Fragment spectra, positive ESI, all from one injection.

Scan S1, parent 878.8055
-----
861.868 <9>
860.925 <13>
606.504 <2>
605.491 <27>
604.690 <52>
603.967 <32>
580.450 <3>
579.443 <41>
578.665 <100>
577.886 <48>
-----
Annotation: Tentative composition C55H106NO6+. What was isolated is the M+2 isotope of that ion. Retention 28.2 min.

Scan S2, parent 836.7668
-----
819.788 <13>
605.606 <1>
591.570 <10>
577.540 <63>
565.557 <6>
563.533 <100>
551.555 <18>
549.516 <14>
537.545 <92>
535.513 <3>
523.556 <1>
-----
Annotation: Tentative composition C52H102NO6+. Class: Glycerolipids. This scan alone may not settle the call. Retention 28.0 min.

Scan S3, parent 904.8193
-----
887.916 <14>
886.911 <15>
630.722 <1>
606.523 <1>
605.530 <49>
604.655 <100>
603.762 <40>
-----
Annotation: Tentative composition C57H108NO6+. What was isolated is the M+2 isotope of that ion. Retention 28.2 min.

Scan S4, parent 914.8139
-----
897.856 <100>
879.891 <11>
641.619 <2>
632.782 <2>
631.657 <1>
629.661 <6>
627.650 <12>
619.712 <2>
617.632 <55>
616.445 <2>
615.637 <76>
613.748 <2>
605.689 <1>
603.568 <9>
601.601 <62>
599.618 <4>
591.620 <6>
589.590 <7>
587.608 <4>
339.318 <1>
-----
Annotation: Tentative composition C58H108NO6+. Retention 28.0 min.

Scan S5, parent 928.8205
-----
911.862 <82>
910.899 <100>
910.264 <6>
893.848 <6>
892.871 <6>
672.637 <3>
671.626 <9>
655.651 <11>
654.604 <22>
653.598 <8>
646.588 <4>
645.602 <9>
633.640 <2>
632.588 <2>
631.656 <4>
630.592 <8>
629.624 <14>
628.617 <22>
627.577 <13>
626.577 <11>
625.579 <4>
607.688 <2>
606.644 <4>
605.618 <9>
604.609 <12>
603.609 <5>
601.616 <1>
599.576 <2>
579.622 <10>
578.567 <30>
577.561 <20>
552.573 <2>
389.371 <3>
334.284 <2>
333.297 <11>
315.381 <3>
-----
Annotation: Composition C59H108NO6+; not identified further. What was isolated is the M+2 isotope of that ion. Retention 28.0 min.

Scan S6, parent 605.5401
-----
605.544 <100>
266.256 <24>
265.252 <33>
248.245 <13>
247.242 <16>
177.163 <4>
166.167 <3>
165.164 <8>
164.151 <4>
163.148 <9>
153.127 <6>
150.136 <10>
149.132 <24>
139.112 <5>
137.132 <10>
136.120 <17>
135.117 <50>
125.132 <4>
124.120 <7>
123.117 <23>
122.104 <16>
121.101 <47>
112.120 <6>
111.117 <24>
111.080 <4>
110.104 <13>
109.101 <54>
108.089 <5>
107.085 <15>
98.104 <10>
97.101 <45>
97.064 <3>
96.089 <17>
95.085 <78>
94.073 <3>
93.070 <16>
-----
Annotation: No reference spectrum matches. Formula: undetermined. Fragments with one fitting formula: 135.117 C10H15+, 109.101 C8H13+, 95.085 C7H11+. Retention 28.2 min.

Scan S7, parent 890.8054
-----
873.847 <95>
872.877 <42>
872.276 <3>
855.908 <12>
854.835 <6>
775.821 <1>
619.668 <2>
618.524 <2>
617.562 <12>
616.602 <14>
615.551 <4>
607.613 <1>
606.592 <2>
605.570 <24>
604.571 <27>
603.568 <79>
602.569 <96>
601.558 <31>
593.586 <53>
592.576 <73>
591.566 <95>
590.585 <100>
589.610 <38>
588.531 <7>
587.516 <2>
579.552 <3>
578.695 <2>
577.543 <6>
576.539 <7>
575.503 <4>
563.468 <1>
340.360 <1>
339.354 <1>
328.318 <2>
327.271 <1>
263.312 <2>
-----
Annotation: Tentative composition C56H106NO6+. What was isolated is the M+2 isotope of that ion. Retention 28.0 min.

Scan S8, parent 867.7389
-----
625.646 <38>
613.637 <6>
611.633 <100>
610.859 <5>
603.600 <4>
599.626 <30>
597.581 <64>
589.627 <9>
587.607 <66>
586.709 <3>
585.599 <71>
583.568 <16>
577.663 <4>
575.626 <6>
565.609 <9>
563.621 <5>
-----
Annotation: Tentative composition C54H100NaO6+. Retention 28.1 min.

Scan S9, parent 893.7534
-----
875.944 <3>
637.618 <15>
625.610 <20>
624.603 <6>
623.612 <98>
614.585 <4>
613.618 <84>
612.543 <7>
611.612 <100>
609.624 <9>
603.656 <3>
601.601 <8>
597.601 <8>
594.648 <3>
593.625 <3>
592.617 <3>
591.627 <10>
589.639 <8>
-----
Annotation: Likely formula C56H102O6 ([M+Na]+, ion C56H102NaO6+). Class: Glycerolipids. This scan alone may not settle the call. Retention 28.1 min.

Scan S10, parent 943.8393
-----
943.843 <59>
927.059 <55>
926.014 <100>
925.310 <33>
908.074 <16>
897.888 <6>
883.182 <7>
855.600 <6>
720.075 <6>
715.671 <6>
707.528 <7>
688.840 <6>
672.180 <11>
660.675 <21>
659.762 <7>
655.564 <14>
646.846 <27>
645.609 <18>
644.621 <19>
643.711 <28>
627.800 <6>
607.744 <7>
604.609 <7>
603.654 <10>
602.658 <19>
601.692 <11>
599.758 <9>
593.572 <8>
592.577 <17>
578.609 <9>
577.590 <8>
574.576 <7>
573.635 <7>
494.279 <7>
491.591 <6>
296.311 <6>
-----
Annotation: Tentative composition C59H111N2O6+. This ion alone may not settle the call. Retention 28.3 min.

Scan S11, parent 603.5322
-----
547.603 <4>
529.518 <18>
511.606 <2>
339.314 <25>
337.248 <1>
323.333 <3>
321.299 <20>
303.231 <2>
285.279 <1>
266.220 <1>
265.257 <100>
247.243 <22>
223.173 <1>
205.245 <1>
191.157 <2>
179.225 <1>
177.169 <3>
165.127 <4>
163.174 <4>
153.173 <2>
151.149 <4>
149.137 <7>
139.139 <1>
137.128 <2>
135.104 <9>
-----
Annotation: Tentative composition C39H71O4+. Retention 28.2 min.

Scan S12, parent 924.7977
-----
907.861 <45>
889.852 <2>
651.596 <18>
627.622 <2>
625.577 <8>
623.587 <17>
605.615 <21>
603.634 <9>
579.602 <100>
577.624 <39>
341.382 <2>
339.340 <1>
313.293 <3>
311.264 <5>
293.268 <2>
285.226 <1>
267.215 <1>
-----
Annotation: Tentative composition C59H106NO6+. Some main peaks are unassigned, so the spectrum may be mixed. Retention 27.9 min.

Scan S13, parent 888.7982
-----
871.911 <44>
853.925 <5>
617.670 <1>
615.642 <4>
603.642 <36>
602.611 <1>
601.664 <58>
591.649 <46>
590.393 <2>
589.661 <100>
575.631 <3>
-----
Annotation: Tentative composition C56H106NO6+. Retention 27.9 min.

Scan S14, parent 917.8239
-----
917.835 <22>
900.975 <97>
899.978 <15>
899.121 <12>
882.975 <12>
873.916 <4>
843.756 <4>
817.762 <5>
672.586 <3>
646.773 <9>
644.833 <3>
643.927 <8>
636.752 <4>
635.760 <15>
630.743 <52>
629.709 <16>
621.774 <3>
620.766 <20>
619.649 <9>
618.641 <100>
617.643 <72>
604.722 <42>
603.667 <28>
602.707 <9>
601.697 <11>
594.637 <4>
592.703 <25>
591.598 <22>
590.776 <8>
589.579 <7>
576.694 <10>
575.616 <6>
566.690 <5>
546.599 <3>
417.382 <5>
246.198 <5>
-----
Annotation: Tentative composition C57H109N2O6+. This ion alone may not settle the call. Retention 28.3 min.

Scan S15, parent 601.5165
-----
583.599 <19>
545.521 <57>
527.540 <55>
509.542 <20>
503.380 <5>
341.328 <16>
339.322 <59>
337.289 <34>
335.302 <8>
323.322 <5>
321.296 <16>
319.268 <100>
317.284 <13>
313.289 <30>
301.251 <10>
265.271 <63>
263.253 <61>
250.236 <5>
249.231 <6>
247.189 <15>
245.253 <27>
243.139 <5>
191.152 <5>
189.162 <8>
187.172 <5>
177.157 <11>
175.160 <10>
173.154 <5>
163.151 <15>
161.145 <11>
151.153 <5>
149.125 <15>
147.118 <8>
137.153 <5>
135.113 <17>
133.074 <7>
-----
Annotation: Peaks explained: 317.284 C22H37O+, 313.289 C23H37+, 301.251 C21H33O+, 247.189 C13H27O4+. Tentative composition C39H69O4+. Some main peaks are unassigned, so the spectrum may be mixed. Retention 28.1 min.

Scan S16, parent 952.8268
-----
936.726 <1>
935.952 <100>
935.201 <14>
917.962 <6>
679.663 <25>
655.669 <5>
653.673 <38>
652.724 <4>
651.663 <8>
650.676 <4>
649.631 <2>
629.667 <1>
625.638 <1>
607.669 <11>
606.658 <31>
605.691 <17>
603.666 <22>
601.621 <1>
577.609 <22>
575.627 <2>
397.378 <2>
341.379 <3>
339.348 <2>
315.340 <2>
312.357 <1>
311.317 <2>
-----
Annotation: Composition C61H110NO6+; not identified further. This scan alone may not settle the call. Retention 28.0 min.

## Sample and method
Organism or sample type: Homo sapiens
MS platform: LTQ Velos ETD
Study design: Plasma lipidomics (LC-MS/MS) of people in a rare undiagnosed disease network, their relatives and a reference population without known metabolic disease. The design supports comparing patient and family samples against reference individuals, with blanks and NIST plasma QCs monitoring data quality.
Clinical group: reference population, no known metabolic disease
Method: LC-MS/MS lipidomics positive mode
Material: blood plasma
Study: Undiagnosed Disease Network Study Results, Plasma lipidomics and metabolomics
